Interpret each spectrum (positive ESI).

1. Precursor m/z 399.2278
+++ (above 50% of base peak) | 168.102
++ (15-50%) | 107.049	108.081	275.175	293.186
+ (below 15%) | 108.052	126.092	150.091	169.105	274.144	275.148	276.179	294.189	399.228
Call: Likely formula C23H30N2O4 ([M+H]+, ion C23H31N2O4+). RT 227 s.
Peaks:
399.228 C23H31N2O4+ (precursor)
293.186 C16H25N2O3+ loss of C7H6O
275.175 C16H23N2O2+ loss of C7H8O2
274.144 C16H20NO3+ loss of C7H11NO
168.102 C9H14NO2+
150.091 C9H12NO+
108.081 C7H10N+
107.049 C7H7O+

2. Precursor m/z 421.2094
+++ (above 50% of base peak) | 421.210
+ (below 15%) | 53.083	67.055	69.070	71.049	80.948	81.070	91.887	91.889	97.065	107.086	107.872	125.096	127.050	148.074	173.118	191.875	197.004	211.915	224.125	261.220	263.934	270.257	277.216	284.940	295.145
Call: Tentative composition C23H30N2NaO4+. RT 228 s.
Ranked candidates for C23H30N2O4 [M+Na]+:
N-{[4-(hexylcarbamoyl)phenyl]methyl}-3,4-dimethoxybenzamide, CCCCCCNC(=O)c1ccc(CNC(=O)c2ccc(OC)c(OC)c2)cc1: 0.08
CC12CCC(C(=O)N3CCN(Cc4ccc5c(c4)OCO5)CC3)(CC1=O)C2(C)C: 0.06
other: 0.86
Peaks:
421.210 C23H30N2NaO4+ (precursor)
173.118 C9H17O3+
148.074 C7H11NNaO+
127.050 C5H7N2O2+
125.096 C8H13O+
107.086 C8H11+
97.065 C6H9O+
81.070 C6H9+
71.049 C4H7O+
69.070 C5H9+
67.055 C5H7+

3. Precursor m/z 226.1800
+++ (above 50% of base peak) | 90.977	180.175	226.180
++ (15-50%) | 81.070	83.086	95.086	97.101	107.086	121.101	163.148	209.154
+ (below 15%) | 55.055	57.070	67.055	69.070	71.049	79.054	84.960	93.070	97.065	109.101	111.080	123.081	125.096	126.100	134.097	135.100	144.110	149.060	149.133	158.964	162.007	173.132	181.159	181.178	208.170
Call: Tentative composition C13H24NO2+. RT 229 s.
Peaks:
226.180 C13H24NO2+ (precursor)
209.154 C13H21O2+ loss of NH3
208.170 C13H22NO+ loss of H2O
181.159 C12H21O+ loss of CH3NO
180.175 C12H22N+ loss of CH2O2
173.132 C13H17+ loss of 2 H2O + NH3
163.148 C12H19+ loss of CH5NO2
149.133 C11H17+ loss of C2H7NO2
125.096 C8H13O+ loss of C5H11NO
123.081 C8H11O+ loss of C5H13NO
121.101 C9H13+ loss of C4H11NO2
111.080 C7H11O+ loss of C6H13NO
109.101 C8H13+ loss of C5H11NO2
107.086 C8H11+ loss of C5H13NO2
97.101 C7H13+ loss of C6H11NO2
97.065 C6H9O+ loss of C7H15NO
95.086 C7H11+ loss of C6H13NO2
93.070 C7H9+ loss of C6H15NO2
83.086 C6H11+ loss of C7H13NO2
81.070 C6H9+ loss of C7H15NO2
79.054 C6H7+ loss of C7H17NO2
71.049 C4H7O+ loss of C9H17NO
69.070 C5H9+ loss of C8H15NO2
67.055 C5H7+ loss of C8H17NO2
57.070 C4H9+ loss of C9H15NO2
55.055 C4H7+ loss of C9H17NO2

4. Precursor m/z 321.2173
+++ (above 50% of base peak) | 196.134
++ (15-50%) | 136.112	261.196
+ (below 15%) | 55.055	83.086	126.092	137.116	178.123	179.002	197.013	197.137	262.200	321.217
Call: Tentative composition C18H29N2O3+. RT 229 s.
Peaks:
321.217 C18H29N2O3+ (precursor)
261.196 C16H25N2O+ loss of C2H4O2
196.134 C11H18NO2+ loss of C7H11NO
178.123 C11H16NO+ loss of C7H13NO2
136.112 C9H14N+ loss of C9H15NO3
126.092 C7H12NO+ loss of C11H17NO2
83.086 C6H11+

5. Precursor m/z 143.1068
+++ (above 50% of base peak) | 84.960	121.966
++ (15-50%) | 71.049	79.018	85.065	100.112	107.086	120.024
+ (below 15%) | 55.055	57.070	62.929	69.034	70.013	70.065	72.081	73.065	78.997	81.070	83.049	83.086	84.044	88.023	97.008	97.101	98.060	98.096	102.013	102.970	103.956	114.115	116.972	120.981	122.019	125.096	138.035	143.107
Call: Tentative composition C8H15O2+. Some main peaks are unassigned, so the spectrum may be mixed. RT 230 s.

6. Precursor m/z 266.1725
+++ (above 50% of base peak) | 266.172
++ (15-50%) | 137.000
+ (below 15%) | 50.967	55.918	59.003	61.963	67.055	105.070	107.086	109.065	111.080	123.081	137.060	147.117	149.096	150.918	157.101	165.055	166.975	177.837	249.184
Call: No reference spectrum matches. No confident formula. Low-mass fragments fit 111.080 C7H11O+, 67.055 C5H7+. RT 231 s.

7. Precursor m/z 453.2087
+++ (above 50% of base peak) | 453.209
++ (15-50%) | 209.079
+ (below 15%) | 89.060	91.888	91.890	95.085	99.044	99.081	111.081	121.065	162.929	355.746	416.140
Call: Tentative composition C21H34NaO9+. RT 231 s.
Peaks:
453.209 C21H34NaO9+ (precursor)
209.079 C9H14NaO4+
121.065 C8H9O+
111.081 C7H11O+
99.081 C6H11O+
99.044 C5H7O2+
95.085 C7H11+
89.060 C4H9O2+

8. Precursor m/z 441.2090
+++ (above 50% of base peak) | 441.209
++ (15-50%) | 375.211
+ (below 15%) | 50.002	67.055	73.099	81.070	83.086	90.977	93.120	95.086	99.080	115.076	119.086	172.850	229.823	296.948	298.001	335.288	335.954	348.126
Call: Ion formula C20H34NaO9+; adduct and structure open. A better scan would help confirm this. RT 232 s.

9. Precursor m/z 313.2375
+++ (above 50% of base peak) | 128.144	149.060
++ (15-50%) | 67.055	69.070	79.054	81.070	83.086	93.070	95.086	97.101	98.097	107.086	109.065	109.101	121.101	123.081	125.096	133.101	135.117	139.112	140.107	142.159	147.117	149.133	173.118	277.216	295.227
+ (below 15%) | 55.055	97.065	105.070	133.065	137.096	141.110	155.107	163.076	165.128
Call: Likely formula C18H32O4 ([M+H]+, ion C18H33O4+). RT 233 s.
Peaks:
295.227 C18H31O3+ loss of H2O
277.216 C18H29O2+ loss of 2 H2O
173.118 C9H17O3+ loss of C9H16O
165.128 C11H17O+ loss of C7H16O3
163.076 C10H11O2+ loss of C8H22O2
155.107 C9H15O2+ loss of C9H18O2
149.133 C11H17+ loss of C7H16O4
149.060 C9H9O2+ loss of C9H24O2
147.117 C11H15+ loss of C7H18O4
139.112 C9H15O+ loss of C9H18O3
137.096 C9H13O+ loss of C9H20O3
135.117 C10H15+ loss of C8H18O4
133.101 C10H13+ loss of C8H20O4
133.065 C9H9O+ loss of C9H24O3
125.096 C8H13O+ loss of C10H20O3
123.081 C8H11O+ loss of C10H22O3
121.101 C9H13+ loss of C9H20O4
109.101 C8H13+
109.065 C7H9O+
107.086 C8H11+
105.070 C8H9+
97.101 C7H13+
97.065 C6H9O+
95.086 C7H11+
93.070 C7H9+
83.086 C6H11+
81.070 C6H9+
79.054 C6H7+
69.070 C5H9+
67.055 C5H7+
55.055 C4H7+

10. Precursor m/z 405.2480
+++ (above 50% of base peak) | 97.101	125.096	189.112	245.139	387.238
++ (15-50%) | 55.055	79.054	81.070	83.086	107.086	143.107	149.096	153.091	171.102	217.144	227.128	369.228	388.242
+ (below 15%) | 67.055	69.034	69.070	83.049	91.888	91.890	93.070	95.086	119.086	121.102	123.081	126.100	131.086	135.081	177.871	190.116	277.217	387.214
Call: Tentative composition C20H37O8+. RT 233 s.
Peaks:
387.238 C20H35O7+ loss of H2O
369.228 C20H33O6+ loss of 2 H2O
277.217 C18H29O2+ loss of C2H8O6
245.139 C12H21O5+ loss of C8H16O3
227.128 C12H19O4+ loss of C8H18O4
217.144 C11H21O4+ loss of C9H16O4
189.112 C9H17O4+
171.102 C9H15O3+
153.091 C9H13O2+
149.096 C10H13O+
143.107 C8H15O2+
135.081 C9H11O+
131.086 C10H11+
125.096 C8H13O+
123.081 C8H11O+
121.102 C9H13+
119.086 C9H11+
107.086 C8H11+
97.101 C7H13+
95.086 C7H11+
93.070 C7H9+
83.086 C6H11+
83.049 C5H7O+
81.070 C6H9+
79.054 C6H7+
69.070 C5H9+
69.034 C4H5O+
67.055 C5H7+
55.055 C4H7+

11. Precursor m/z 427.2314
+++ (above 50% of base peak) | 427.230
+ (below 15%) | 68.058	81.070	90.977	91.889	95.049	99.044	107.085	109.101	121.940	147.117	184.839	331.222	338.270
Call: Ion formula C20H36NaO8+; adduct and structure open. A better scan would help confirm this. RT 234 s.

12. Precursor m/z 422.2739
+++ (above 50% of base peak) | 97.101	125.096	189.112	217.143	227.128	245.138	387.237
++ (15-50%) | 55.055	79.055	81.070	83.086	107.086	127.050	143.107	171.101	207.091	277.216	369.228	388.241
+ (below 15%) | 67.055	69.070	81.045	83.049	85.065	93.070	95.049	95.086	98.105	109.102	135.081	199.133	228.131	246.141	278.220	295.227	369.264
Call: Tentative composition C20H40NO8+. RT 234 s.
Peaks:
387.237 C20H35O7+ loss of H2O + NH3
369.228 C20H33O6+ loss of 2 H2O + NH3
295.227 C18H31O3+ loss of C2H9NO5
277.216 C18H29O2+ loss of C2H11NO6
245.138 C12H21O5+ loss of C8H19NO3
227.128 C12H19O4+ loss of C8H21NO4
217.143 C11H21O4+
199.133 C11H19O3+
189.112 C9H17O4+
171.101 C9H15O3+
143.107 C8H15O2+
135.081 C9H11O+
125.096 C8H13O+
109.102 C8H13+
107.086 C8H11+
97.101 C7H13+
95.086 C7H11+
95.049 C6H7O+
93.070 C7H9+
85.065 C5H9O+
83.086 C6H11+
83.049 C5H7O+
81.070 C6H9+
79.055 C6H7+
69.070 C5H9+
67.055 C5H7+
55.055 C4H7+

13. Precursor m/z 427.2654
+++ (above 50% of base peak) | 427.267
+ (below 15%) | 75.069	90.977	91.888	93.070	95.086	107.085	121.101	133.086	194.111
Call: Likely formula C21H40O7 ([M+Na]+, ion C21H40NaO7+). This ion alone may not settle the call. RT 235 s.
Peaks:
427.267 C21H40NaO7+ (precursor)
133.086 C6H13O3+
121.101 C9H13+
107.085 C8H11+
95.086 C7H11+
93.070 C7H9+

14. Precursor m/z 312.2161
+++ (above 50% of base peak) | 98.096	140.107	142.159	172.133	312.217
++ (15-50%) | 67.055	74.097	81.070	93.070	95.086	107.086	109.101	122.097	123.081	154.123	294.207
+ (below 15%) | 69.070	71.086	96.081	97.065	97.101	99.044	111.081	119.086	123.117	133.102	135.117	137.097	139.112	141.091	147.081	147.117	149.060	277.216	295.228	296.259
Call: Tentative composition C17H30NO4+. A better scan would help confirm this. RT 235 s.
Peaks:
312.217 C17H30NO4+ (precursor)
294.207 C17H28NO3+ loss of H2O
172.133 C9H18NO2+ loss of C8H12O2
154.123 C9H16NO+ loss of C8H14O3
149.060 C9H9O2+ loss of C8H21NO2
147.117 C11H15+ loss of C6H15NO4
147.081 C10H11O+ loss of C7H19NO3
142.159 C9H20N+ loss of C8H10O4
141.091 C8H13O2+ loss of C9H17NO2
140.107 C8H14NO+ loss of C9H16O3
139.112 C9H15O+ loss of C8H15NO3
137.097 C9H13O+ loss of C8H17NO3
135.117 C10H15+ loss of C7H15NO4
133.102 C10H13+ loss of C7H17NO4
123.117 C9H15+ loss of C8H15NO4
123.081 C8H11O+ loss of C9H19NO3
122.097 C8H12N+ loss of C9H18O4
119.086 C9H11+ loss of C8H19NO4
111.081 C7H11O+
109.101 C8H13+
107.086 C8H11+
99.044 C5H7O2+
98.096 C6H12N+
97.101 C7H13+
97.065 C6H9O+
96.081 C6H10N+
95.086 C7H11+
93.070 C7H9+
81.070 C6H9+
74.097 C4H12N+
71.086 C5H11+
69.070 C5H9+
67.055 C5H7+

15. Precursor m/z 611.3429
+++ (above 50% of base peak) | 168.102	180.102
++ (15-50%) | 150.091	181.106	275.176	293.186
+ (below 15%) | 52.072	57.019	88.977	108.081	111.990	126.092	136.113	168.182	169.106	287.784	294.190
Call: Tentative composition C33H47N4O7+. Class: Tetrapyrroles and derivatives. RT 237 s.
Peaks:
293.186 C16H25N2O3+
275.176 C16H23N2O2+
180.102 C10H14NO2+
168.102 C9H14NO2+
150.091 C9H12NO+
136.113 C9H14N+
126.092 C7H12NO+
108.081 C7H10N+

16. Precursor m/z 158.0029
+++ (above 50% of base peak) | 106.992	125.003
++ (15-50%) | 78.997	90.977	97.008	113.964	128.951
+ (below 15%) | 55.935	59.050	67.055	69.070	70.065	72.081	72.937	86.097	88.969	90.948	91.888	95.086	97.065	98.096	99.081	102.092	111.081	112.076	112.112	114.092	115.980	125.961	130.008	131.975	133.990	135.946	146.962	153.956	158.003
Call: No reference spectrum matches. No confident formula. RT 237 s.

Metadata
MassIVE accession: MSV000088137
